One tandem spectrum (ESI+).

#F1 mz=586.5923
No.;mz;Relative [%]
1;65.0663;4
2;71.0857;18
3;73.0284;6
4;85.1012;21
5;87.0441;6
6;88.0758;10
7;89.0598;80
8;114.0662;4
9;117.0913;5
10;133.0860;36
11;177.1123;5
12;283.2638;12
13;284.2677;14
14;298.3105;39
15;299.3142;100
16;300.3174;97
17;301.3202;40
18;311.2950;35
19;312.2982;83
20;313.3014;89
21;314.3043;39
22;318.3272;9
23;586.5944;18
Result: Small ions: 133.0860 C6H13O3+, 117.0913 C6H13O2+, 89.0598 C4H9O2+, 88.0758 C4H10NO+, 87.0441 C4H7O2+, 85.1012 C6H13+, 73.0284 C3H5O2+, 71.0857 C5H11+. Commonly read as 133.0860 (polyethylene glycol unit), 89.0598 (polyethylene glycol unit), though other structures fit. No formula scored well. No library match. The spectrum may be mixed. tR 10.4 min. Energy setting: 35.

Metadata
Acquired on: Thermo Orbitrap Exploris 480
Sample metadata: run type: pooled QC; material: Urine; sample source: Solvent Mixture; chromatography: Reversed phase; ACQUITY UPLC HSS C18 (100 x 2.1mm,1.8um)
Project: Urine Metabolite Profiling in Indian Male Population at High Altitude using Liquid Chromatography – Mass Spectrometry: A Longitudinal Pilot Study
